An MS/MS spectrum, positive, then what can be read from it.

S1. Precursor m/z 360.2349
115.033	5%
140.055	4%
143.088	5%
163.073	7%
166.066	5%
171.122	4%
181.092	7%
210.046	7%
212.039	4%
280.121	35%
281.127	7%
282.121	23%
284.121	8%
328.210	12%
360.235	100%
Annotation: Tentative composition C22H34NOS+. This scan alone may not settle the call. Retention 4.9 min.

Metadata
Species: Cyanobacteria
Mass spectrometer: maXis
Title: Cyanobacteria Plate 32 33 34
Tags: cyanobacterial extracts
MassIVE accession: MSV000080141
